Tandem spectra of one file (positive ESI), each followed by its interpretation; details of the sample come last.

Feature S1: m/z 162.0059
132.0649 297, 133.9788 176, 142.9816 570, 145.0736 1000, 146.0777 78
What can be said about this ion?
Likely inorganic or metal-containing ion. A better scan would help confirm this. Confidence 0.68. Retention 0.5 min.

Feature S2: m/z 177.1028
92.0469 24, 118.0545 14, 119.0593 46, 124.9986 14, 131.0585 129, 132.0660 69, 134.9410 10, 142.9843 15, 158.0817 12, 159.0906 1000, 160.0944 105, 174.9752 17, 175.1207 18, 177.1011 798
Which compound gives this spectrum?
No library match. Candidate ion formulas, none certain: C10H13N2O+ (50% of fragment height). If right, neutral C10H12N2O, [M+H]+. Assuming C10H13N2O+: peaks explained: 159.0906 C10H11N2+, 131.0585 C8H7N2+, 119.0593 C7H7N2+. Losses from the precursor: H2O to 159.0906, C2H6O to 131.0585. Retention 0.7 min.

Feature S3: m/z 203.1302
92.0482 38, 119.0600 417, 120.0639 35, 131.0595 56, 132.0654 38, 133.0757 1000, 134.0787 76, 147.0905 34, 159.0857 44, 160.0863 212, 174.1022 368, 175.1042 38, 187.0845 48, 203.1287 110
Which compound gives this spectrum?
C11H15N4+; most likely C11H14N4 as [M+H]+. No structure assigned. Confidence 0.78. Retention 1.4 min.
Assigned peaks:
203.1287 precursor
174.1022 C10H12N3+ (loss of CH3N)
160.0863 C9H10N3+ (loss of C2H5N)
133.0757 C8H9N2+ (loss of C3H6N2)
131.0595 C8H7N2+ (loss of C3H8N2)
119.0600 C7H7N2+ (loss of C4H8N2)
